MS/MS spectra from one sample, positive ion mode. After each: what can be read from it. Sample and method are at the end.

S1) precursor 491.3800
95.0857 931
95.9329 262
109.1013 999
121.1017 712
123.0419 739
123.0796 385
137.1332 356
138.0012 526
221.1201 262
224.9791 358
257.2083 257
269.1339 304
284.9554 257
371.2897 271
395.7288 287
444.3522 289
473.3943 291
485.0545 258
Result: Low-mass fragments fit 137.1332 C10H17+, 121.1017 C9H13+, 109.1013 C8H13+, 95.0857 C7H11+. tR 4996 s.

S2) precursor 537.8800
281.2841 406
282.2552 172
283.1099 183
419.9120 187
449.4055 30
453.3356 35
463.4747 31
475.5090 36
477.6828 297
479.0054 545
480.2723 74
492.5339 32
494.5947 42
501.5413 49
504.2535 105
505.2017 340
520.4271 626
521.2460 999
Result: Likely inorganic or metal-containing ion. A better scan would help confirm this. tR 5160 s.

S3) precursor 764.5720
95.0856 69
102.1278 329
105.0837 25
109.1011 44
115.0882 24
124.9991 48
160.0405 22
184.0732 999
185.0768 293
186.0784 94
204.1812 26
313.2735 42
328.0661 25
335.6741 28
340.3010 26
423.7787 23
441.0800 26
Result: Low-mass fragments fit 102.1278 C6H16N+, 95.0856 C7H11+. tR 5186 s.

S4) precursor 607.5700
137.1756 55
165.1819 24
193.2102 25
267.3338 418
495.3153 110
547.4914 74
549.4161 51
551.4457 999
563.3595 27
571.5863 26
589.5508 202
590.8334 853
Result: The ion is C39H75O4+. A better scan would help confirm this. tR 5044 s.

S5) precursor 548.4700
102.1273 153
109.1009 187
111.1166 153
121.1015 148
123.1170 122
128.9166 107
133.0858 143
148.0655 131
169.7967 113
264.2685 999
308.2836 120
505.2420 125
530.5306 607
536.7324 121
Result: Low-mass fragments fit 123.1170 C9H15+, 121.1015 C9H13+, 111.1166 C8H15+, 109.1009 C8H13+, 102.1273 C6H16N+. tR 5019 s.

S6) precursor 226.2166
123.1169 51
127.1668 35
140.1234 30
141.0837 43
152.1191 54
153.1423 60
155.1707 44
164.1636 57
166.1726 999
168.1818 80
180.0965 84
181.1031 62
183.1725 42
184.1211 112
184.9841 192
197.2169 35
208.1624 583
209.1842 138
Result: Tentative composition C14H28NO+. Much of the strong signal is not assigned to this ion. tR 5151 s.

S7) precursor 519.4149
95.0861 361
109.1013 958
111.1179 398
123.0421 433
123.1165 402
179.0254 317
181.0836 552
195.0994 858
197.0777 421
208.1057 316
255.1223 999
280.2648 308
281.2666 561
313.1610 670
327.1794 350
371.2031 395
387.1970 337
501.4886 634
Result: Low-mass fragments fit 123.1165 C9H15+, 111.1179 C8H15+, 109.1013 C8H13+, 95.0861 C7H11+. tR 5096 s.

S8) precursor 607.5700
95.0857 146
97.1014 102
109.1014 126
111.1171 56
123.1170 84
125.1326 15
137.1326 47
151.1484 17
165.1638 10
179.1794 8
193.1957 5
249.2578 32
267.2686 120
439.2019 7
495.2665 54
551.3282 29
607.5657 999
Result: The ion is C39H75O4+. tR 5177 s.
Annotated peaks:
- 95.0857 C7H11+
- 97.1014 C7H13+
- 109.1014 C8H13+
- 111.1171 C8H15+
- 123.1170 C9H15+
- 125.1326 C9H17+
- 137.1326 C10H17+
- 151.1484 C11H19+
- 165.1638 C12H21+
- 179.1794 C13H23+
- 249.2578 C18H33+
- 267.2686 C18H35O+
- 607.5657 precursor

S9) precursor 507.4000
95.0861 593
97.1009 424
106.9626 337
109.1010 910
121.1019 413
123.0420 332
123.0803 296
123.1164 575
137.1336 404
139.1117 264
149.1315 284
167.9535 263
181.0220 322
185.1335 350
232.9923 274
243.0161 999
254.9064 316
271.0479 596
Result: Low-mass fragments fit 137.1336 C10H17+, 123.1164 C9H15+, 121.1019 C9H13+, 109.1010 C8H13+, 97.1009 C7H13+, 95.0861 C7H11+. tR 5094 s.

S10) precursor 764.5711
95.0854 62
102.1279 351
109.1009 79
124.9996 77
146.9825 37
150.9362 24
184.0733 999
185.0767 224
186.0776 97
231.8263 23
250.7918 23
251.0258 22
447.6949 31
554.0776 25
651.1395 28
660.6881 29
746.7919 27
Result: Low-mass fragments fit 109.1009 C8H13+, 102.1279 C6H16N+, 95.0854 C7H11+. tR 5124 s.

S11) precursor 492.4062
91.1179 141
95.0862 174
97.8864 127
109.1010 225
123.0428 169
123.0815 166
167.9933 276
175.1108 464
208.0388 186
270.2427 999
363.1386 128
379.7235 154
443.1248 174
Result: Tentative composition C30H54NO4+. A better scan would help confirm this. tR 5127 s.
Annotated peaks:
- 95.0862 C7H11+
- 109.1010 C8H13+
- 123.0815 C8H11O+
- 175.1108 C12H15O+
- 270.2427 C16H32NO2+

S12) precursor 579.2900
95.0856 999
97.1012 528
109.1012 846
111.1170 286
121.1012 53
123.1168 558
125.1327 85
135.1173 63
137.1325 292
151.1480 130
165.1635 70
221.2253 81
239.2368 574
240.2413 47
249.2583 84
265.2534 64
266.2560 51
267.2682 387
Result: Low-mass fragments fit 165.1635 C12H21+, 151.1480 C11H19+, 137.1325 C10H17+, 135.1173 C10H15+, 125.1327 C9H17+, 123.1168 C9H15+, 121.1012 C9H13+, 111.1170 C8H15+, 109.1012 C8H13+, 97.1012 C7H13+, 95.0856 C7H11+. Candidate ion formulas, none certain: C29H43N2O10+ 0.08. tR 5156 s.

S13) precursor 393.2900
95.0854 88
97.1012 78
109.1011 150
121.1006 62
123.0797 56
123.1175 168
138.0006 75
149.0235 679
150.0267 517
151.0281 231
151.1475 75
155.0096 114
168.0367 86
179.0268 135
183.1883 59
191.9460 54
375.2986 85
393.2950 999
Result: Low-mass fragments fit 123.1175 C9H15+, 109.1011 C8H13+, 97.1012 C7H13+, 95.0854 C7H11+. tR 5073 s.

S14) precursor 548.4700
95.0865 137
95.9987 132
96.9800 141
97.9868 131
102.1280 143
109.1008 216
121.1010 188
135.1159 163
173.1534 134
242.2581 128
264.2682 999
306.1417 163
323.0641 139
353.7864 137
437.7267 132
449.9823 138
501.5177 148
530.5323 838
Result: Low-mass fragments fit 121.1010 C9H13+, 109.1008 C8H13+, 102.1280 C6H16N+, 95.0865 C7H11+. tR 5143 s.

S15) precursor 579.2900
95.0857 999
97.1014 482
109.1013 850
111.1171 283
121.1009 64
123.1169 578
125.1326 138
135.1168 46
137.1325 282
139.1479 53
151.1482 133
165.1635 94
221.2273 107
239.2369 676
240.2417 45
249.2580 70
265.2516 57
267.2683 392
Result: Low-mass fragments fit 165.1635 C12H21+, 151.1482 C11H19+, 139.1479 C10H19+, 137.1325 C10H17+, 125.1326 C9H17+, 123.1169 C9H15+, 121.1009 C9H13+, 111.1171 C8H15+, 109.1013 C8H13+, 97.1014 C7H13+, 95.0857 C7H11+. tR 5087 s.

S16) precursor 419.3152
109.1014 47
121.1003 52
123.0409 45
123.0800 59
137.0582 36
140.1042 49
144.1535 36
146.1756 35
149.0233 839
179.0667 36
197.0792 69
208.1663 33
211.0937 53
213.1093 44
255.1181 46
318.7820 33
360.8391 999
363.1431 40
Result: Tentative composition C26H43O4+. A better scan would help confirm this. tR 5055 s.

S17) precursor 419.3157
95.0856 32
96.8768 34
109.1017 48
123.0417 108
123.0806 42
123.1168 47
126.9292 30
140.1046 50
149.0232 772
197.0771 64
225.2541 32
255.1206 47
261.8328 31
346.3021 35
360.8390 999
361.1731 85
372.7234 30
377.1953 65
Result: Tentative composition C26H43O4+. A better scan would help confirm this. tR 5118 s.

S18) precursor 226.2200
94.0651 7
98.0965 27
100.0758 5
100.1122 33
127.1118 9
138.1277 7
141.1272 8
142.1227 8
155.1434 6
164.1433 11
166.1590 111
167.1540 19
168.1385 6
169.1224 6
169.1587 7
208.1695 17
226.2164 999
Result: Unassigned. tR 5070 s.

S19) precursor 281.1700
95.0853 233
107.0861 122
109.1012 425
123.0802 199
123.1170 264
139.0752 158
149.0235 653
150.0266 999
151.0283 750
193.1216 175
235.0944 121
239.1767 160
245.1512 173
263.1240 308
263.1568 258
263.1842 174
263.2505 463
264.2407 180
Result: Low-mass fragments fit 123.1170 C9H15+, 109.1012 C8H13+, 107.0861 C8H11+, 95.0853 C7H11+. tR 5070 s.

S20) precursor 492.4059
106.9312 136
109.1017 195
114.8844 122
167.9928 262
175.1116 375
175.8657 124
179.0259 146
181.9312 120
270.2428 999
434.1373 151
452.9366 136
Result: Tentative composition C30H54NO4+. A better scan would help confirm this. tR 5054 s.
Annotated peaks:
- 109.1017 C8H13+
- 175.1116 C12H15O+
- 270.2428 C16H32NO2+

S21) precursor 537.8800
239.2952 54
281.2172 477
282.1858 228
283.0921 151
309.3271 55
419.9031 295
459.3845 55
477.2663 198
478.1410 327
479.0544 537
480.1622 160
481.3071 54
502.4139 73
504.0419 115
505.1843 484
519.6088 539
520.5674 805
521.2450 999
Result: Likely inorganic or metal-containing ion. A better scan would help confirm this. tR 5068 s.

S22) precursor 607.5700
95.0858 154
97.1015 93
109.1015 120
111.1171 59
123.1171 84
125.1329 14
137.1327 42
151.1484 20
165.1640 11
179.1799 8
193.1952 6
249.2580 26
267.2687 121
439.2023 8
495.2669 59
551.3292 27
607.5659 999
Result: The ion is C39H75O4+. tR 5116 s.
Annotated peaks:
- 95.0858 C7H11+
- 97.1015 C7H13+
- 109.1015 C8H13+
- 111.1171 C8H15+
- 123.1171 C9H15+
- 125.1329 C9H17+
- 137.1327 C10H17+
- 151.1484 C11H19+
- 165.1640 C12H21+
- 179.1799 C13H23+
- 193.1952 C14H25+
- 249.2580 C18H33+
- 267.2687 C18H35O+
- 607.5659 precursor

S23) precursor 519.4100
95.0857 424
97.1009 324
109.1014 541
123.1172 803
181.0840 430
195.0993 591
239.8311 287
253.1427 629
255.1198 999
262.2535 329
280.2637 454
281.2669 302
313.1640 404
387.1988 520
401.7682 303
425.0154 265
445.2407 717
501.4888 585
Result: Low-mass fragments fit 123.1172 C9H15+, 109.1014 C8H13+, 97.1009 C7H13+, 95.0857 C7H11+. tR 5172 s.

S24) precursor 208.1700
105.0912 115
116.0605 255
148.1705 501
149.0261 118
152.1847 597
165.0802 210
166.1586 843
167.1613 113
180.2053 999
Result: Tentative composition C13H22NO+. May be an in-source fragment. Much of the strong signal is not assigned to this ion. tR 5149 s.

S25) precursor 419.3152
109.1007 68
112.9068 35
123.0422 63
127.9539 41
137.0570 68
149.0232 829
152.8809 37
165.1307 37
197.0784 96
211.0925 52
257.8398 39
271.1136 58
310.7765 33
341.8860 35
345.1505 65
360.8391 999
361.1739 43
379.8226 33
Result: Likely formula C26H42O4 ([M+H]+, ion C26H43O4+). tR 5180 s.

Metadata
Species: Mus musculus; MERS coronavirus
MS platform: LTQ Orbitrap Velos
Time: day 7
Method: lipidomics LC-MS/MS positive mode, LTQ Orbitrap Velos, HSS T3
Strain: C57BL/6J-hDPP4
Treatment: icMERS-CoV MA1 infection, 5x10^6 pfu
Material: lung
Dose: 5x10^6 pfu
Dataset: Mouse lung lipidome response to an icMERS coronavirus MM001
